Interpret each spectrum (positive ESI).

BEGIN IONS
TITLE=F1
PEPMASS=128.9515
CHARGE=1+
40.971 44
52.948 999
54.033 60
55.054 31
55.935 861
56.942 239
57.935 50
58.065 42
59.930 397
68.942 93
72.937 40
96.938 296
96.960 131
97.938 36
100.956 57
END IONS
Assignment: Reads as inorganic or metal-containing ion. Estimated probability 0.80.

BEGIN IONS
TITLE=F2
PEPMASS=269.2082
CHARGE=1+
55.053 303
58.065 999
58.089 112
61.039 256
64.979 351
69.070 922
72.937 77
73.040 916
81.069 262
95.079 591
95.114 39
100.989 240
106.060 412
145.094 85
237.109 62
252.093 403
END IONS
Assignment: Fragments with one fitting formula: 69.070 C5H9+, 58.065 C3H8N+, 55.053 C4H7+. No confident formula. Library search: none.

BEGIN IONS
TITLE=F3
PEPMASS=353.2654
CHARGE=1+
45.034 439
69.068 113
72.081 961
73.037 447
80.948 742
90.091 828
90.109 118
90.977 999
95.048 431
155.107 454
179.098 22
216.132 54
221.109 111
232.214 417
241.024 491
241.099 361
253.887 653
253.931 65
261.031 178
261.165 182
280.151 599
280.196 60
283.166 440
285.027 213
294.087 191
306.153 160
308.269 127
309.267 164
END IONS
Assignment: Fragments with one fitting formula: 90.091 C4H12NO+, 72.081 C4H10N+, 45.034 C2H5O+. No confident formula. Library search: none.

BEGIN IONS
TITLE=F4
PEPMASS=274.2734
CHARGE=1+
43.055 119 C3H7+
46.022 40
57.070 115 C4H9+
69.071 61
70.064 28
71.086 55
72.080 142 C4H10N+
85.101 26 C6H13+ loss of C10H23NO2
88.076 185 C4H10NO+ loss of C12H26O
90.976 102
102.091 39 C5H12NO+ loss of C11H24O
106.086 137 C4H12NO2+ loss of C12H24
106.135 7
112.989 74
121.882 33
125.060 45
165.875 96
166.874 16
168.867 180
200.915 73
200.954 6
211.867 46
212.833 50
230.103 7
232.985 10
243.095 8
256.264 169 C16H34NO+ loss of H2O
274.272 999 C16H36NO2+ precursor
END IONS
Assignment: Tentatively Lauryldiethanolamine, CCCCCCCCCCCCN(CCO)CCO or a related isomer (C16H35NO2, [M+H]+). Estimated probability 0.58.
Candidates, with the chance of each: Lauryldiethanolamine, CCCCCCCCCCCCN(CCO)CCO as [M+H]+ 0.58; Palmitic acid, CCCCCCCCCCCCCCCC(=O)O as [M+NH4]+ 0.33; other 0.09

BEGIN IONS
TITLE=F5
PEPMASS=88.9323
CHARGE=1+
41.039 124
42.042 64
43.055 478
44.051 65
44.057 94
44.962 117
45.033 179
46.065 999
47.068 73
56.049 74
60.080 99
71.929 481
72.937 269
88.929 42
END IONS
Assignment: Likely iron adduct ion: FeHO2+. Estimated probability 0.97.

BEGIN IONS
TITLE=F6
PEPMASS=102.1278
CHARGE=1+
41.039 139 C3H5+ loss of C3H11N
44.050 301 C2H6N+ loss of C4H10
46.030 44
46.066 702 C2H8N+ loss of C4H8
57.071 50 C4H9+ loss of C2H7N
58.066 999 C3H8N+ loss of C3H8
59.074 24
67.935 30
69.942 39
72.081 181 C4H10N+ loss of C2H6
72.938 23
74.097 692 C4H12N+ loss of C2H4
102.128 767 C6H16N+ precursor
END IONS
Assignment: Likely Triethylamine, CCN(CC)CC (C6H15N, [M+H]+). Class: Organonitrogen compounds. Estimated probability 0.80.
Candidates for C6H15N [M+H]+, with the chance of each: Triethylamine, CCN(CC)CC 0.80; other 0.20

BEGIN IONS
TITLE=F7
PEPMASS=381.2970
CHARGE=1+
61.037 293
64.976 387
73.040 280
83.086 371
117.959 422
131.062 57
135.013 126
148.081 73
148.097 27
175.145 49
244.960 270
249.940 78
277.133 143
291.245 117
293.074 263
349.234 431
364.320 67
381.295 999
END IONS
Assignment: Fragments with one fitting formula: 148.097 C6H14NO3+, 83.086 C6H11+, 73.040 C2H5N2O+. No confident formula. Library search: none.

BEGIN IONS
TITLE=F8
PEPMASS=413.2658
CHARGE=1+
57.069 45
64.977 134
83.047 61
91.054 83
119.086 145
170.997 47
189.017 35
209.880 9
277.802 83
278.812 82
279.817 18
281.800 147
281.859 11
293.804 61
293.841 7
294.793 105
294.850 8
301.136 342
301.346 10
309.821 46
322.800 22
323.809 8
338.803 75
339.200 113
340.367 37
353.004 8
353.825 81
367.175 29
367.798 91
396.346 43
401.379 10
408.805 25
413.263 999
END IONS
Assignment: Best ion formula, uncertain: C24H38NaO4+.

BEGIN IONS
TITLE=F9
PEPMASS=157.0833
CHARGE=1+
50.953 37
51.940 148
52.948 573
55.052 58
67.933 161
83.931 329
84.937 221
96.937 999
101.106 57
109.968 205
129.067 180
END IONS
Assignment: Reads as inorganic or metal-containing ion. Estimated probability 0.80.

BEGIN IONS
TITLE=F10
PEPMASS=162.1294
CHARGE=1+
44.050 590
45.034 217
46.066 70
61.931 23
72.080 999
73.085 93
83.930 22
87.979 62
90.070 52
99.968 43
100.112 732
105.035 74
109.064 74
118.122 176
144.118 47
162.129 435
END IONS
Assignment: Fragments with one fitting formula: 100.112 C6H14N+, 72.080 C4H10N+, 44.050 C2H6N+. No confident formula. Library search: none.

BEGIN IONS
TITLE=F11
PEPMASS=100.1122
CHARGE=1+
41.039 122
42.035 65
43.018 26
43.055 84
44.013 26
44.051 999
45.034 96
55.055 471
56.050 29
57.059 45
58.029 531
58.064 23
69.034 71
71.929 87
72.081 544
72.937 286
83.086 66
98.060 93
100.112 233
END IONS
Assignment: Best ion formula, uncertain: C6H14N+. This spectrum alone may not be enough to confirm it.

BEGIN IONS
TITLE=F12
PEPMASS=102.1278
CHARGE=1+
41.039 90 C3H5+ loss of C3H11N
44.050 114 C2H6N+ loss of C4H10
46.029 56
46.066 621 C2H8N+ loss of C4H8
57.070 26
58.065 999 C3H8N+ loss of C3H8
71.951 25
72.081 120 C4H10N+ loss of C2H6
73.937 25
74.096 628 C4H12N+ loss of C2H4
102.127 391 C6H16N+ precursor
END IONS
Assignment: Likely Triethylamine, CCN(CC)CC (C6H15N, [M+H]+). Estimated probability 0.80.
Candidates for C6H15N [M+H]+, with the chance of each: Triethylamine, CCN(CC)CC 0.80; other 0.20

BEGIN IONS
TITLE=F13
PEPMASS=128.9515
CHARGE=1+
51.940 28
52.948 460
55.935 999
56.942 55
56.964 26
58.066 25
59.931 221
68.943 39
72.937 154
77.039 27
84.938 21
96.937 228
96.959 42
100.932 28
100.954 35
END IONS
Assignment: Reads as inorganic or metal-containing ion. Estimated probability 0.80.

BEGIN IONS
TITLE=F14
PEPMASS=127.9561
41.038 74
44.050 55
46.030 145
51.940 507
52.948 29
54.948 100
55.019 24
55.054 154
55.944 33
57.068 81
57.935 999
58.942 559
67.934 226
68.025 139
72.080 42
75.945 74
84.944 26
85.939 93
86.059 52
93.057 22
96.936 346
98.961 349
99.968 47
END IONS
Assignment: Reads as inorganic or metal-containing ion. Estimated probability 0.80.

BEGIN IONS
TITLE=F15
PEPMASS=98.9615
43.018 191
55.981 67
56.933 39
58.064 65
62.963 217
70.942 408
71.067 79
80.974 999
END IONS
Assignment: Reads as inorganic or metal-containing ion. Estimated probability 0.80.

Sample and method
Sample origin: Homo sapiens
Acquired on: 6545 Q-TOF LC/MS
Project: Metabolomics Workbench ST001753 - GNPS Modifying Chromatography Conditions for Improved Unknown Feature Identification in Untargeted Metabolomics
